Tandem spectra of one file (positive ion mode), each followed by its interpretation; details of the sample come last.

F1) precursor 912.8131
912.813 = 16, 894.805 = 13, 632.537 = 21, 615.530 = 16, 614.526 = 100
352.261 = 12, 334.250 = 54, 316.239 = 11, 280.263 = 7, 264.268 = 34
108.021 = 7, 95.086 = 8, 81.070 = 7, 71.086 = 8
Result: Losses from the precursor: H2O to 894.805. Fragments with one fitting formula: 95.086 C7H11+, 81.070 C6H9+, 71.086 C5H11+. RT 1131 s.

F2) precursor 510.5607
510.560 = 100 precursor, 469.328 = 8, 340.393 = 9, 338.378 = 23 C23H48N+, 311.257 = 9
147.065 = 7, 129.055 = 13, 111.044 = 15, 101.060 = 8, 85.102 = 31 C6H13+
73.029 = 7, 71.086 = 55 C5H11+, 69.070 = 7 C5H9+, 57.071 = 39 C4H9+
Result: Best ion formula, uncertain: C34H72NO+. Estimated probability 0.70. RT 1129 s.

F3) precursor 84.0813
84.081 = 23 precursor, 67.990 = 4, 56.058 = 6, 55.055 = 100 C4H7+, 53.039 = 4 C4H5+
53.003 = 27
Result: Best ion formula, uncertain: C5H10N+. Estimated probability 0.85. RT 1132 s.

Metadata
Source: Homo sapiens
Mass spectrometer: Q-Exactive MS
Study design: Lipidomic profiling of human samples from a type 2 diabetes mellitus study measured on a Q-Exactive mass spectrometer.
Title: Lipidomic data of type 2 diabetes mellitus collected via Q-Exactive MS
Tags: metabolomics
Accession: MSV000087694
